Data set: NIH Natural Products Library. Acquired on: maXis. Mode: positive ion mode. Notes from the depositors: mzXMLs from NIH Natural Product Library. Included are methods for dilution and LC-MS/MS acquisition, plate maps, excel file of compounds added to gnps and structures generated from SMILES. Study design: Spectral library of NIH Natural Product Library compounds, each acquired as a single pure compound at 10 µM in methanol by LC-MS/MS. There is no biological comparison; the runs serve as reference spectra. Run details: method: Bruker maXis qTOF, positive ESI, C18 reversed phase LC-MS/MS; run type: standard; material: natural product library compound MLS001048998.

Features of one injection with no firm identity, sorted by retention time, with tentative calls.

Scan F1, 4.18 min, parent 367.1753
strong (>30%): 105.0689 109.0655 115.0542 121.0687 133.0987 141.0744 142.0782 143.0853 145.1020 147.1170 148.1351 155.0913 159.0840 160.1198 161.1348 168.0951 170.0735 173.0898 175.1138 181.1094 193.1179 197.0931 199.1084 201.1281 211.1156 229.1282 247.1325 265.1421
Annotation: C19H27O7+; most likely C19H26O7 as [M+H]+. No structure assigned.

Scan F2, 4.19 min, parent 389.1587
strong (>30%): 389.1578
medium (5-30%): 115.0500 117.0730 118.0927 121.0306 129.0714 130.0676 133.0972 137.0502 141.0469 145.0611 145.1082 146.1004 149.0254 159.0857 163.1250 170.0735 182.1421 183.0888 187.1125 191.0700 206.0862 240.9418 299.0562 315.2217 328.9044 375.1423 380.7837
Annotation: The ion is C19H26NaO7+. This ion alone may not settle the call. Some main peaks are unassigned, so the spectrum may be mixed.

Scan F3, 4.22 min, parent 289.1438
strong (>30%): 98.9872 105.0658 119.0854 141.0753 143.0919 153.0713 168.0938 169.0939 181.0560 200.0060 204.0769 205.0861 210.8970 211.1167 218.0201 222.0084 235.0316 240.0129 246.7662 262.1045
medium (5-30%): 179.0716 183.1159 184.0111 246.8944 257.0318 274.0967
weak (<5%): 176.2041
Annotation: Tentative composition C17H21O4+. Some main peaks are unassigned, so the spectrum may be mixed.

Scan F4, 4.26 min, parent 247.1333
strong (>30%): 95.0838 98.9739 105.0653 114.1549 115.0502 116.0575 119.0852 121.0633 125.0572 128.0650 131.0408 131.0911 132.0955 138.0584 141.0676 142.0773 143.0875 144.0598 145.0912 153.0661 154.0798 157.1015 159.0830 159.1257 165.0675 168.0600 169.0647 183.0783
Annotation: Tentative composition C15H19O3+. May be an in-source fragment. Some main peaks are unassigned, so the spectrum may be mixed.

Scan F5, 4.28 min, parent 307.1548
strong (>30%): 105.0705 [C8H9+] 119.0867 [C9H11+ loss of C8H12O5] 128.0635 129.0709 [C10H9+ loss of C7H14O5] 131.0841 [C10H11+ loss of C7H12O5] 141.0708 [C11H9+ loss of C6H14O5] 142.0795 143.0860 [C11H11+ loss of C6H12O5] 145.0661 [C10H9O+ loss of C7H14O4] 153.0709 [C12H9+ loss of C5H14O5] 154.0751 155.0852 [C12H11+ loss of C5H12O5] 156.0931 165.0701 [C13H9+ loss of C4H14O5] 168.0975 182.0717 183.1156 [C14H15+ loss of C3H8O5]
medium (5-30%): 95.0469 103.0547 [C8H7+] 115.0526 117.0643 157.1031 [C12H13+ loss of C5H10O5] 159.1194 166.0780 169.0627 178.0802 195.0837 229.1210 [C15H17O2+ loss of C2H6O3]
Annotation: Tentative composition C17H23O5+. This ion alone may not settle the call.

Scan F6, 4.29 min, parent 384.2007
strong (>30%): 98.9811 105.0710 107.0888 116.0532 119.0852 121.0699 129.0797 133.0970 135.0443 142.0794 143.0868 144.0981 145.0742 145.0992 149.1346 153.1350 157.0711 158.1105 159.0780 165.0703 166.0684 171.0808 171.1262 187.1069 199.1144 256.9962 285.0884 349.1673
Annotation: Tentative composition C19H30NO7+. Some main peaks are unassigned, so the spectrum may be mixed.

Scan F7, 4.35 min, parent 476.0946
strong (>30%): 132.9940 137.9255 144.0673 [C6H10NO3+] 173.0665 174.0550 184.0409 [C11H6NO2+] 200.0005 201.9954 [C4H5NNaO7+] 211.0155 213.0375 220.0260 [C10H6NO5+] 227.0664 [C12H12NaO3+] 231.0379 231.0734 259.0364 [C15H8NaO3+] 262.0305 283.0654 284.0635 297.0395 299.0496 309.0685 356.0333 389.0699 [C22H13O7+ loss of CH6NNaO2] 409.1194 435.1245 435.1688 447.9535 448.1346
Annotation: C23H19NNaO9+; most likely C23H19NO9 as [M+Na]+. No structure assigned. Class: Aurone flavonoids. This ion alone may not settle the call.

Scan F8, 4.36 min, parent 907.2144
strong (>30%): 454.1176
medium (5-30%): 144.0638 283.0630 [C16H11O5+ from *Oc1ccc2c(c1)OC(=Cc1ccc3c(c1)OCO3)C2=O] 284.0649 295.0597 380.1267 [C25H18NO3+] 455.1231 456.1277 498.0606
weak (<5%): 241.7676 297.0695 341.0745 350.0797 372.1956 [C25H26NO2+]
Annotation: [2M+H]+ of C23H19NO9, probably O=C1C(=Cc2ccc3c(c2)OCO3)Oc2cc(OCC(=O)N3CC(O)CC3C(=O)O)ccc21. This ion alone may not settle the call.

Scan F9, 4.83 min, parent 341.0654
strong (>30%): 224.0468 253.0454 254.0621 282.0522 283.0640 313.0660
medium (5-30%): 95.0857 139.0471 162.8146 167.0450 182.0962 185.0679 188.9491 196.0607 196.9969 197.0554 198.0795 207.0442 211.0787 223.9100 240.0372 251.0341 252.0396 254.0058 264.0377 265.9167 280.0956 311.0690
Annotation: Tentative composition C18H13O7+. This scan alone may not settle the call. Some main peaks are unassigned, so the spectrum may be mixed.

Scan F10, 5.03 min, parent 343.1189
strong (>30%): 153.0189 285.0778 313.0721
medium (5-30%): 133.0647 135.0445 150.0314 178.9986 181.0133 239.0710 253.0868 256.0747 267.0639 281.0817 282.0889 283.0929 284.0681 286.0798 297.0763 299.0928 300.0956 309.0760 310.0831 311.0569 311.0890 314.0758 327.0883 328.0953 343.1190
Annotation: Likely metal adduct ion.

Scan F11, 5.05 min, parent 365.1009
strong (>30%): 335.0515 [C17H12NaO6+ loss of C2H6]
medium (5-30%): 145.0672 163.0739 169.0237 185.9678 189.0803 194.1938 203.0031 231.7928 263.9179 282.1443 283.9860 285.0502 287.8765 290.2112 290.8388 304.0671 305.0814 307.0626 314.0703 319.0491 333.0648 335.1961 336.0584 337.9016 349.0683 [C18H14NaO6+ loss of CH4] 350.0841 365.1052
Annotation: Tentative composition C19H18NaO6+.

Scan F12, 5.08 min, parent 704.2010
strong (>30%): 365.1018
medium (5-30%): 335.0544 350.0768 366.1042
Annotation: Ranked ion formulas (unconfirmed): C29H38NO19+ 0.29. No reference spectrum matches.

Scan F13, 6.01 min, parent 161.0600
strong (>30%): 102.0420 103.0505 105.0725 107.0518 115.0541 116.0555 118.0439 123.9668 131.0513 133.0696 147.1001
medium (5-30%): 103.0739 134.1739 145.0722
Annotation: C10H9O2+; most likely C10H8O2 as [M+H]+. No structure assigned. Some main peaks are unassigned, so the spectrum may be mixed.

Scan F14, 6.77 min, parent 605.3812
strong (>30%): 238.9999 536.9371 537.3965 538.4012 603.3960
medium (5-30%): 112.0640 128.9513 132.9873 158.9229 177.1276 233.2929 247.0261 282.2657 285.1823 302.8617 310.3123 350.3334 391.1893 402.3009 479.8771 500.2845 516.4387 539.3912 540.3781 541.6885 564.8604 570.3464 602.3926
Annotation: Neutral losses: H2O + NH3 to 570.3464, C8H13NO5 to 402.3009. No confident formula. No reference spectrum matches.

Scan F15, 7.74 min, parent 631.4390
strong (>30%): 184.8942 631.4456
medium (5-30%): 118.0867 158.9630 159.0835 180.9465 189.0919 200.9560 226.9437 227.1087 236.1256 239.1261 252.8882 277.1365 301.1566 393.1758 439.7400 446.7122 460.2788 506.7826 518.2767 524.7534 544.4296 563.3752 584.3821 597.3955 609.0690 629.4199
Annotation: Neutral losses: C5H8 to 563.3752. By mass alone: 118.0867 C5H12NO2+. No confident formula. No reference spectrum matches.

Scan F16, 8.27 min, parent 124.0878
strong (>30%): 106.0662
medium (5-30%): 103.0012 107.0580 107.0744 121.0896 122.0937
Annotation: Tentative composition C6H10N3+. This scan alone may not settle the call. Some main peaks are unassigned, so the spectrum may be mixed.

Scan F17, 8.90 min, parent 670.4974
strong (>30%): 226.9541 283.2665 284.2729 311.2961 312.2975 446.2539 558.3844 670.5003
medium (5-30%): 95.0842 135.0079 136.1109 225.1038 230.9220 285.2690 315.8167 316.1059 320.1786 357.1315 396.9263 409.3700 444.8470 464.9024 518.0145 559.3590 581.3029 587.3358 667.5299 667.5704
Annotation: Ranked ion formulas (unconfirmed): C34H73NO9P+ 0.08. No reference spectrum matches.

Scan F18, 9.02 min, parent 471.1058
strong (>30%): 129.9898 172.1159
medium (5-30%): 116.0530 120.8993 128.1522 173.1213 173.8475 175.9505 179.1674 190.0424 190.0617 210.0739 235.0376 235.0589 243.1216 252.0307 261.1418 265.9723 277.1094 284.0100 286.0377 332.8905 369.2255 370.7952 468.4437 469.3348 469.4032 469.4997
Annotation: Ranked ion formulas (unconfirmed): C19H23N2O10S+ 0.09. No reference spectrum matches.
